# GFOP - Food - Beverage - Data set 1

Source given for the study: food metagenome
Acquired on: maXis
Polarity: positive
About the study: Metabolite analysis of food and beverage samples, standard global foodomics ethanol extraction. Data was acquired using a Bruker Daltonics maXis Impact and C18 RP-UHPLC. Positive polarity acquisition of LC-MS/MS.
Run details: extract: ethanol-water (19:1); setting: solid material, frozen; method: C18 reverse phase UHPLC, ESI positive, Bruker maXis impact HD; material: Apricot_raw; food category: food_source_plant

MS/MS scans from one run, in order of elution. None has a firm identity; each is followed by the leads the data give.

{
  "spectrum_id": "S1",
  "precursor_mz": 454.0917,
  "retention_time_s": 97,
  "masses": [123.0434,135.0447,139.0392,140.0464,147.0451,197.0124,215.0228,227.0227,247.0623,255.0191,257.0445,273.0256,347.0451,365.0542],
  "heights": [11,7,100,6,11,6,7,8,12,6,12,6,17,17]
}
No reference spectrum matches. Ranked ion formulas (unconfirmed): C18H20N3O9S+, score 0.48.

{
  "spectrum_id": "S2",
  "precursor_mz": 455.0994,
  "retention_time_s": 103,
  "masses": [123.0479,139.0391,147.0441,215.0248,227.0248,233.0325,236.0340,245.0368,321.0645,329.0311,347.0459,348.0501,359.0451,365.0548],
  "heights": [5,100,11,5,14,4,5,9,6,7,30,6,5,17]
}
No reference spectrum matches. No confident formula.

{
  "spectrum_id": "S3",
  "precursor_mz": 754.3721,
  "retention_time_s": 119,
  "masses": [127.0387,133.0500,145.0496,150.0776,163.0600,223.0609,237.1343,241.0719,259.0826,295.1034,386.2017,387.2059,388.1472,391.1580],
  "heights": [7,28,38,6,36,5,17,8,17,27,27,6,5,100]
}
Likely formula C15H28O10 ([2M+NH4]+, ion C30H60NO20+). Another ion of the same compound would help confirm this.
Peak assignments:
  127.0387: C6H7O3+
  133.0500: C5H9O4+
  145.0496: C6H9O4+
  163.0600: C6H11O5+
  223.0609: C11H11O5+
  237.1343: C10H21O6+
  241.0719: C11H13O6+
  259.0826: C11H15O7+
  295.1034: C11H19O9+
  386.2017: C15H32NO10+
  388.1472: C13H26NO12+
  391.1580: C27H21NO2+•

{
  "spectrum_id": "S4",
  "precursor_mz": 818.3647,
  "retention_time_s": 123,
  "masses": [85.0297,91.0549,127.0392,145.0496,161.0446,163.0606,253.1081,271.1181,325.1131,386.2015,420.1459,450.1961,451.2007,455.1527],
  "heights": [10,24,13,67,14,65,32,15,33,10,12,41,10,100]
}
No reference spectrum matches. No confident formula. By mass alone: 91.0549 C7H7+.

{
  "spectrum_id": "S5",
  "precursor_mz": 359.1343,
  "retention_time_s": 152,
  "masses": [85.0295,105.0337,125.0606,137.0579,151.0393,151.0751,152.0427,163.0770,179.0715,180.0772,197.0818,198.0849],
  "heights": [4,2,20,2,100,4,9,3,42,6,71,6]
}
Tentatively COc1cc(C(=O)CCOC2OC(CO)C(O)C(O)C2O)ccc1O or a related isomer (C16H22O9, [M+H]+).
Structure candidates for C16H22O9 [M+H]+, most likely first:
  COc1cc(C(=O)CCOC2OC(CO)C(O)C(O)C2O)ccc1O 0.19
  something else 0.81
Peak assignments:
  125.0606: C7H9O2+
  151.0393: C8H7O3+
  151.0751: C9H11O2+
  179.0715: C10H11O3+
  197.0818: C10H13O4+

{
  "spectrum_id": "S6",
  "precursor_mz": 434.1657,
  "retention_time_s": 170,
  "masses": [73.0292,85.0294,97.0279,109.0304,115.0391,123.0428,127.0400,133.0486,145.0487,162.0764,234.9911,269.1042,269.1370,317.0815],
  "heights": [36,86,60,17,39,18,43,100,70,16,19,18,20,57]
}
The ion is C18H28NO11+.

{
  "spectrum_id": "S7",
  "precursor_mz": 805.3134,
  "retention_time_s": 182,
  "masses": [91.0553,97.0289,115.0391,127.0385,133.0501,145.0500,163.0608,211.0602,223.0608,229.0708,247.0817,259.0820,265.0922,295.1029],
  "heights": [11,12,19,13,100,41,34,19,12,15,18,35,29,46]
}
Tentative composition C36H53O20+.
Peak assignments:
  91.0553: C7H7+
  97.0289: C5H5O2+
  115.0391: C5H7O3+
  127.0385: C6H7O3+
  133.0501: C5H9O4+
  145.0500: C6H9O4+
  163.0608: C6H11O5+
  211.0602: C10H11O5+
  223.0608: C11H11O5+
  229.0708: C10H13O6+
  247.0817: C10H15O7+
  259.0820: C11H15O7+
  265.0922: C10H17O8+
  295.1029: C11H19O9+

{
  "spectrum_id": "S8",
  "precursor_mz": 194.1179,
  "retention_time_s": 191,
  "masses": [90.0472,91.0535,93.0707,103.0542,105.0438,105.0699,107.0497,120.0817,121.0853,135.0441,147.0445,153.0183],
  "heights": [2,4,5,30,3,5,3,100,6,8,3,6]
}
Tentatively Ethyl L-phenylalanate, CCOC(=O)C(N)Cc1ccccc1 (C11H15NO2, [M+H]+).
Structure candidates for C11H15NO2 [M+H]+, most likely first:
  Ethyl L-phenylalanate, CCOC(=O)C(N)Cc1ccccc1 0.63
  something else 0.37
Peak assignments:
  93.0707: C7H9+
  103.0542: C8H7+ (loss of C3H9NO2)
  105.0699: C8H9+ (loss of C3H7NO2)
  120.0817: C8H10N+ (loss of C3H6O2)
  135.0441: C8H7O2+ (loss of C3H9N)

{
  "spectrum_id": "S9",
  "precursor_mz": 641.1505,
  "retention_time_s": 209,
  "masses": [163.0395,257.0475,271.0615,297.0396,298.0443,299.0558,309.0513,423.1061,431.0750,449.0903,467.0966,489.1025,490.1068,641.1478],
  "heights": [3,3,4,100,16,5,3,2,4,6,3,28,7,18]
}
Likely formula C31H28O15 ([M+H]+, ion C31H29O15+).
Peak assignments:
  271.0615: C15H11O5+
  297.0396: C16H9O6+
  299.0558: C16H11O6+
  449.0903: C24H17O9+
  489.1025: C23H21O12+
  641.1478: C31H29O15+ precursor

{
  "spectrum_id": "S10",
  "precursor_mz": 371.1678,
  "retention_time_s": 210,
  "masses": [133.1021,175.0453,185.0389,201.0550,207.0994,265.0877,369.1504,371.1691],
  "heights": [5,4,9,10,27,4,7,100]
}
Likely formula C16H28O8 ([M+Na]+, ion C16H28NaO8+). Another ion of the same compound would help confirm this.
Peak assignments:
  133.1021: C10H13+
  201.0550: C12H9O3+
  207.0994: C10H16NaO3+
  371.1691: C16H28NaO8+ precursor

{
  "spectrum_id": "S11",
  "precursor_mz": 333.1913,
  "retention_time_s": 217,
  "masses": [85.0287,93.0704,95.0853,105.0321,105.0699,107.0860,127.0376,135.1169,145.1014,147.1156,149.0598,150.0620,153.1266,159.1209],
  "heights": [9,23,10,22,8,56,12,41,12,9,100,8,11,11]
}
Tentative composition C16H29O7+.
Peak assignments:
  85.0287: C4H5O2+
  93.0704: C7H9+
  95.0853: C7H11+
  105.0699: C8H9+
  107.0860: C8H11+
  135.1169: C10H15+
  145.1014: C11H13+
  149.0598: C9H9O2+

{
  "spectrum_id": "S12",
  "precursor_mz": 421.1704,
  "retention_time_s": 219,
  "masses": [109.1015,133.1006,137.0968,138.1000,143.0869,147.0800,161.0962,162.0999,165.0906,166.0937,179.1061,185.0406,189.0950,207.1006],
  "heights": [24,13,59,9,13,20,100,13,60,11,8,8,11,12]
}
Tentative composition C18H29O11+.
Structure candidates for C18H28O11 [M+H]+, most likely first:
  CC(=CC=CCC(C)C(O)CC(=O)O)C(=O)OCC(O)C(O)C(O)C(O)C(=O)O (in silico) 0.14
  something else 0.86
Peak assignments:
  109.1015: C8H13+
  133.1006: C10H13+
  137.0968: C9H13O+
  143.0869: C11H11+
  147.0800: C10H11O+
  161.0962: C11H13O+
  165.0906: C10H13O2+

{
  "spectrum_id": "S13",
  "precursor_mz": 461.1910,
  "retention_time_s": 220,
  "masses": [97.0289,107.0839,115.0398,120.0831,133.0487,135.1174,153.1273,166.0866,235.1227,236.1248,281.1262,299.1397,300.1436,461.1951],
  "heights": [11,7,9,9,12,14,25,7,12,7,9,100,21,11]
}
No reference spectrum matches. No confident formula. Neutral losses: C6H10O5 to 299.1397. By mass alone: 135.1174 C10H15+, 115.0398 C5H7O3+, 97.0289 C5H5O2+.

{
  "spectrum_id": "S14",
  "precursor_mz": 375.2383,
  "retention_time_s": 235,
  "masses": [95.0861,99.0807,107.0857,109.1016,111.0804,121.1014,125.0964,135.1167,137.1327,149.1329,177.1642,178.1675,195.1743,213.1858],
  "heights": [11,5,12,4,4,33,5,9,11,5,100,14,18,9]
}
Tentatively Tsangane L 3-glucoside, CC1=C(CCC(C)O)C(C)(C)CC(OC2OC(CO)C(O)C(O)C2O)C1 or a related isomer (C19H34O7, [M+H]+). Likely class: Prenol lipids.
Structure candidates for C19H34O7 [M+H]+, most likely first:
  Tsangane L 3-glucoside, CC1=C(CCC(C)O)C(C)(C)CC(OC2OC(CO)C(O)C(O)C2O)C1 0.34
  CC1=C(CCC(C)OC2OC(CO)C(O)C(O)C2O)C(C)(C)CC(O)C1 0.12
  something else 0.54
Peak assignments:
  95.0861: C7H11+
  99.0807: C6H11O+
  107.0857: C8H11+
  109.1016: C8H13+
  111.0804: C7H11O+
  121.1014: C9H13+
  125.0964: C8H13O+
  135.1167: C10H15+
  137.1327: C10H17+
  149.1329: C11H17+
  177.1642: C13H21+
  195.1743: C13H23O+
  213.1858: C13H25O2+

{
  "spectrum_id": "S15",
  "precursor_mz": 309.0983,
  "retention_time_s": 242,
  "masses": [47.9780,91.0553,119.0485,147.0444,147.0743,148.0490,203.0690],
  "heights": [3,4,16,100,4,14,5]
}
Tentatively O=C(C=Cc1ccc(O)cc1)OC1C(O)OC(CO)C(O)C1O or a related isomer (C15H18O8, [M+H-H2O]+). Likely class: Cinnamic acids and derivatives.
Peak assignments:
  119.0485: C8H7O+
  147.0444: C9H7O2+

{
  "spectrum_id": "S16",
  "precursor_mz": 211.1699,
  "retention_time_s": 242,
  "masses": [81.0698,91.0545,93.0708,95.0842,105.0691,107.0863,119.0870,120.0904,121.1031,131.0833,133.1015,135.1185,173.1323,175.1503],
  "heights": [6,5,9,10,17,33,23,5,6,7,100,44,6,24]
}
The ion is C13H23O2+. This scan alone may not settle the call.
Peak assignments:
  81.0698: C6H9+
  91.0545: C7H7+
  93.0708: C7H9+
  107.0863: C8H11+
  133.1015: C10H13+ (loss of C3H10O2)

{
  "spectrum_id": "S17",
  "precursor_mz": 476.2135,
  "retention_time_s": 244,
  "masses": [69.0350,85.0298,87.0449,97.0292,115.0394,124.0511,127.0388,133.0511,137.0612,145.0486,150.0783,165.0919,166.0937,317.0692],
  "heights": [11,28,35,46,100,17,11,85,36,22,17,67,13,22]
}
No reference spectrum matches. No confident formula. By mass alone: 115.0394 C5H7O3+, 97.0292 C5H5O2+, 87.0449 C4H7O2+.

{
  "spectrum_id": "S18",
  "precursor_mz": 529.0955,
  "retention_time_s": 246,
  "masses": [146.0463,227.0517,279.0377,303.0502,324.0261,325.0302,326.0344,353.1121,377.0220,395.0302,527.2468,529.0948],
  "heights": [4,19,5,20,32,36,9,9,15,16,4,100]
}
The ion is C23H22NaO13+. This scan alone may not settle the call.

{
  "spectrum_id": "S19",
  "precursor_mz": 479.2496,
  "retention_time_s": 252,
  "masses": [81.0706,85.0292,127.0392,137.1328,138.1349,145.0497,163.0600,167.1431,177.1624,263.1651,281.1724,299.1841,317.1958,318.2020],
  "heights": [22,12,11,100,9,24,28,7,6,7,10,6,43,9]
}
Likely formula C22H38O11 ([M+H]+, ion C22H39O11+).
Peak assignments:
  81.0706: C6H9+
  85.0292: C4H5O2+
  127.0392: C6H7O3+
  137.1328: C10H17+
  145.0497: C6H9O4+
  163.0600: C6H11O5+
  167.1431: C11H19O+
  263.1651: C16H23O3+
  317.1958: C16H29O6+

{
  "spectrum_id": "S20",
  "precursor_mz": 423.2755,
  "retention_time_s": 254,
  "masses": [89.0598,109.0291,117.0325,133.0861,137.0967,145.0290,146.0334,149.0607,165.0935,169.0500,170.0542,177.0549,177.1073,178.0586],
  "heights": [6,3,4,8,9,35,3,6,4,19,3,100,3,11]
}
Tentative composition C24H39O6+.
Peak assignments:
  137.0967: C9H13O+
  145.0290: C9H5O2+
  149.0607: C9H9O2+
  169.0500: C8H9O4+
  177.0549: C10H9O3+

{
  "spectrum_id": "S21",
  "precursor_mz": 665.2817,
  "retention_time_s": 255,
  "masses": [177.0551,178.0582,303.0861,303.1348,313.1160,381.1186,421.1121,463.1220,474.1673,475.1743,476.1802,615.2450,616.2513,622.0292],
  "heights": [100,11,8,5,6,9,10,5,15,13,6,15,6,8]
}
Likely formula C34H40N4O10 ([M+H]+, ion C34H41N4O10+). This scan alone may not settle the call.
Peak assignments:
  177.0551: C10H9O3+
  303.0861: C16H15O6+
  303.1348: C16H19N2O4+
  313.1160: C12H17N4O6+
  474.1673: C26H24N3O6+
  615.2450: C33H35N4O8+ (loss of CH6O2)

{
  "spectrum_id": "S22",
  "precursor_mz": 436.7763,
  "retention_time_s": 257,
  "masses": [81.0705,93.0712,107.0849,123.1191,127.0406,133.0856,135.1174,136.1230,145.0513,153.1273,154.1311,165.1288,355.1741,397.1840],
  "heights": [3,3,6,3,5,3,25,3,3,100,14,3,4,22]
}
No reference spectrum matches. No confident formula. By mass alone: 135.1174 C10H15+, 107.0849 C8H11+.

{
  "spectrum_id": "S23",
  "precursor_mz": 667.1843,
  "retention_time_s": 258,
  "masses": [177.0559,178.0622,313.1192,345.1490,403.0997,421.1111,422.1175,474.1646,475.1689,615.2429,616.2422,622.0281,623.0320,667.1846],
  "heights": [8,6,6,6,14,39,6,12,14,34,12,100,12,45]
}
The ion is C28H36NaO17+. Some main peaks are unassigned, so the spectrum may be mixed.

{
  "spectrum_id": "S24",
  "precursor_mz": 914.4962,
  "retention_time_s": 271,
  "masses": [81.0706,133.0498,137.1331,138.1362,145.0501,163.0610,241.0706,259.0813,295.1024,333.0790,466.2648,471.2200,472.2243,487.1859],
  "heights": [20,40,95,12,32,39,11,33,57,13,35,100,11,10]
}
Tentative composition C42H76NO20+.
Peak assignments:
  81.0706: C6H9+
  133.0498: C5H9O4+
  137.1331: C10H17+
  145.0501: C6H9O4+
  163.0610: C6H11O5+
  241.0706: C11H13O6+
  259.0813: C11H15O7+
  295.1024: C11H19O9+
  466.2648: C21H40NO10+

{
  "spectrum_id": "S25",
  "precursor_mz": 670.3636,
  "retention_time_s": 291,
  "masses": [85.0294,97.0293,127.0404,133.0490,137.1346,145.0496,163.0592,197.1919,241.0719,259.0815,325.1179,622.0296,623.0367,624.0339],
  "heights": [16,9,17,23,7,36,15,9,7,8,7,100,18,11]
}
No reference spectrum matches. No confident formula. By mass alone: 97.0293 C5H5O2+, 85.0294 C4H5O2+.

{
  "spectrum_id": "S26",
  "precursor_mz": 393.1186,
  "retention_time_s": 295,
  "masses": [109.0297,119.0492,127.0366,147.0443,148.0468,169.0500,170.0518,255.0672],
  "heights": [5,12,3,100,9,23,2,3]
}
Tentative composition C19H21O9+.
Peak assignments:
  109.0297: C6H5O2+
  119.0492: C8H7O+
  147.0443: C9H7O2+
  169.0500: C8H9O4+

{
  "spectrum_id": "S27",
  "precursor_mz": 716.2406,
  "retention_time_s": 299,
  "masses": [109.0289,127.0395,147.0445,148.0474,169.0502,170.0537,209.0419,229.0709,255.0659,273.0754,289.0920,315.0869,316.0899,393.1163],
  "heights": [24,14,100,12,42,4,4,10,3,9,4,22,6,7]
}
Likely formula C31H38O18 ([M+NH4]+, ion C31H42NO18+). Likely class: Carboxylic acids and derivatives.
Structure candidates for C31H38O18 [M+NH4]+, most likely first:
  CC(=O)OCC1OC(OC2(COC(C)=O)OC(COC(=O)C=Cc3ccc(O)cc3)C(OC(C)=O)C2O)C(O)C(OC(C)=O)C1OC(C)=O 0.05
  CC(=O)OCC1OC(OC2(COC(C)=O)OC(COC(C)=O)C(OC(C)=O)C2OC(=O)C=Cc2ccc(O)cc2)C(OC(C)=O)C(O)C1O 0.05
  CC(=O)OCC1OC(OC2(COC(C)=O)OC(COC(C)=O)C(O)C2OC(=O)C=Cc2ccc(O)cc2)C(OC(C)=O)C(OC(C)=O)C1O 0.04
  something else 0.86
Peak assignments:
  109.0289: C6H5O2+
  127.0395: C6H7O3+
  147.0445: C9H7O2+
  169.0502: C8H9O4+
  229.0709: C10H13O6+
  273.0754: C15H13O5+
  289.0920: C12H17O8+
  315.0869: C17H15O6+

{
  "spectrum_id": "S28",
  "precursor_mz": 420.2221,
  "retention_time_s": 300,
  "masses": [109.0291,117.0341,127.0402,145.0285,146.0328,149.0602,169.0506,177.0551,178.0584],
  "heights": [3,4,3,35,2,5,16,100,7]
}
Likely formula C19H30O9 ([M+NH4]+, ion C19H34NO9+). This scan alone may not settle the call.
Structure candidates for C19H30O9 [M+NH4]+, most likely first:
  C=CC(C)(CCC=C(C)C)OC1OC(COC(=O)CC(=O)O)C(O)C(O)C1O 0.36
  CC(C)=CCCC(C)=CCOC1OC(COC(=O)CC(=O)O)C(O)C(O)C1O 0.27
  something else 0.37
Peak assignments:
  117.0341: C8H5O+
  145.0285: C9H5O2+
  149.0602: C9H9O2+
  169.0506: C8H9O4+
  177.0551: C10H9O3+

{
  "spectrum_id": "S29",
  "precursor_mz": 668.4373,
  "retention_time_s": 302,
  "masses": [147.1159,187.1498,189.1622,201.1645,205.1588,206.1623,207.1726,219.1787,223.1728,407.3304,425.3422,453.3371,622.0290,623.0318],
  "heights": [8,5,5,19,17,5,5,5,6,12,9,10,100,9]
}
Tentative composition C36H62NO10+. Another ion of the same compound would help confirm this. Some main peaks are unassigned, so the spectrum may be mixed.
